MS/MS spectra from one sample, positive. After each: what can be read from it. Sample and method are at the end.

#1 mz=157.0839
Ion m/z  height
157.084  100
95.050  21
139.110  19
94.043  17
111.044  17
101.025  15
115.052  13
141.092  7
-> Best ion formula, uncertain: C6H14NaO3+. This scan alone may not settle the call. tR 57 s.

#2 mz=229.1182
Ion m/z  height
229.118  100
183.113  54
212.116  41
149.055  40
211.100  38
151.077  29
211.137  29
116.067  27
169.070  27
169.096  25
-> Best ion formula, uncertain: C10H17N2O4+. This scan alone may not settle the call. tR 65 s.

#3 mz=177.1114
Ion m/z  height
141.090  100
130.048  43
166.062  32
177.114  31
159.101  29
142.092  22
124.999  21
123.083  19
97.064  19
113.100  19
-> C8H17O4+; most likely C8H16O4 as [M+H]+. No structure assigned. tR 57 s.

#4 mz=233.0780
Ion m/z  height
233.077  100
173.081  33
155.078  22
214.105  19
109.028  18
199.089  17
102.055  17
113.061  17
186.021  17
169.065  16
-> Best ion formula, uncertain: C11H14NaO4+. Another ion of the same compound would help confirm this. tR 56 s.

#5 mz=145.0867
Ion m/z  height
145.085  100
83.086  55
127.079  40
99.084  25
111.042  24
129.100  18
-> C7H13O3+; most likely C7H12O3 as [M+H]+. No structure assigned. tR 56 s.

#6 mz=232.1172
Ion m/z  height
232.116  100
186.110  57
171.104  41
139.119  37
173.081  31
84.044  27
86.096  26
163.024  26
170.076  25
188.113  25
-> Ion formula C10H18NO5+; adduct and structure open. This scan alone may not settle the call. tR 55 s.

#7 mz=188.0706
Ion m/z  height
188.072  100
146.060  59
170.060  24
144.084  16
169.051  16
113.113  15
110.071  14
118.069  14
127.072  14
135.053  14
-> Ion formula C11H10NO2+; adduct and structure open. tR 63 s.

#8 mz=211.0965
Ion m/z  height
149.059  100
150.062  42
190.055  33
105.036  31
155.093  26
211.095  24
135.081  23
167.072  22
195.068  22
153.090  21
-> Best ion formula, uncertain: C11H15O4+. tR 65 s.

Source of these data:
Species: Homo sapiens
Mass spectrometer: maXis
Preparation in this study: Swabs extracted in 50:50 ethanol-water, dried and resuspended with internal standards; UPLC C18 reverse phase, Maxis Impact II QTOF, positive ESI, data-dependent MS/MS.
Sample metadata: time: Week 11; material: skin swab, armpit; method: reverse phase C18, positive ESI, Maxis Impact II; clinical group: healthy
Title: Lululemon clothes study
MassIVE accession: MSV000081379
